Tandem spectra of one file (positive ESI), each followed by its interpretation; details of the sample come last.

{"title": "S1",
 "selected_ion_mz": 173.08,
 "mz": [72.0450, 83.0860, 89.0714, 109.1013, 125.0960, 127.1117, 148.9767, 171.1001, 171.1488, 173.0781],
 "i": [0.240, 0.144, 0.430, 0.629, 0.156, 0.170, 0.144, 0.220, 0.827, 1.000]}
By mass alone: 83.0860 C6H11+. RT = 741 s

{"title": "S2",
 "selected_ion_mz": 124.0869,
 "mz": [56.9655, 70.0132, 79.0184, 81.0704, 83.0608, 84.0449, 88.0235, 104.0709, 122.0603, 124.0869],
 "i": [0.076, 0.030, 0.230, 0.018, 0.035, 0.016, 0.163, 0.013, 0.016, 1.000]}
By mass alone: 83.0608 C4H7N2+, 81.0704 C6H9+. RT = 746 s

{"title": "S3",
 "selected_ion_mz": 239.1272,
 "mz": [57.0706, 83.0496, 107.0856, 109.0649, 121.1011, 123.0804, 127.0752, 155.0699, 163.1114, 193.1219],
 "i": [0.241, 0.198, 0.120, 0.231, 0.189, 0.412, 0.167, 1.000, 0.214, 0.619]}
By mass alone: 121.1011 C9H13+, 109.0649 C7H9O+, 107.0856 C8H11+, 83.0496 C5H7O+, 57.0706 C4H9+. RT = 745 s

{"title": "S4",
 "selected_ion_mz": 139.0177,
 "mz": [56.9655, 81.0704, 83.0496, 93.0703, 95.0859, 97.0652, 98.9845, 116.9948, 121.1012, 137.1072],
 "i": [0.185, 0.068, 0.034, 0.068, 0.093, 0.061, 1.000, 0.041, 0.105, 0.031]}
Unknown. RT = 747 s

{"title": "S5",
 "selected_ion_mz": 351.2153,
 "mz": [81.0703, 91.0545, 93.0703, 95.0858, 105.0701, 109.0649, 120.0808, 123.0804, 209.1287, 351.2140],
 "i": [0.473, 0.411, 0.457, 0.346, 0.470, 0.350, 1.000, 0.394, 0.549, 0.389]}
By mass alone: 120.0808 C8H10N+, 109.0649 C7H9O+, 105.0701 C8H9+, 95.0858 C7H11+, 93.0703 C7H9+, 91.0545 C7H7+, 81.0703 C6H9+. RT = 741 s

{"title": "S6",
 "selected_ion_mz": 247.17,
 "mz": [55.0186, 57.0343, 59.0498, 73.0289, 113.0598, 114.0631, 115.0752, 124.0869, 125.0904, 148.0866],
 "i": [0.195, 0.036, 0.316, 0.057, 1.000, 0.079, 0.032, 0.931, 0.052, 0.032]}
Possibly a dimer of the ion at 124.0869. By mass alone: 113.0598 C6H9O2+, 73.0289 C3H5O2+, 59.0498 C3H7O+, 55.0186 C3H3O+. RT = 744 s

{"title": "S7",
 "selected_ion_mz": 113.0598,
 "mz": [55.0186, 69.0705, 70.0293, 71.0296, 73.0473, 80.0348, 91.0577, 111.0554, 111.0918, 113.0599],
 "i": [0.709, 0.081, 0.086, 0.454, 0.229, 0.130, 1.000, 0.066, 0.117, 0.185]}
By mass alone: 70.0293 C3H4NO+, 69.0705 C5H9+, 55.0186 C3H3O+. RT = 744 s

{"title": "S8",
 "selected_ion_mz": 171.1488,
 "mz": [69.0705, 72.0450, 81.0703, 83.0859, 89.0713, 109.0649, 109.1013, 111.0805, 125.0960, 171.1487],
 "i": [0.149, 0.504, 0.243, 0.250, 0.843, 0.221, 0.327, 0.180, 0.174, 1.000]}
By mass alone: 111.0805 C7H11O+, 109.1013 C8H13+, 89.0713 C3H9N2O+, 83.0859 C6H11+, 81.0703 C6H9+, 72.0450 C3H6NO+, 69.0705 C5H9+. RT = 743 s

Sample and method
Organism: Nostoc punctiforme
Acquired on: Q Exactive
Preparation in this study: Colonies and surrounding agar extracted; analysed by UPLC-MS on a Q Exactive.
Run details: extract: colony and surrounding agar; genotype: wild type; strain: ATCC 29133 (PCC 73102); medium: BG110 agar (no nitrogen)
Project: Nostoc punctiforme ATCC 29133
MassIVE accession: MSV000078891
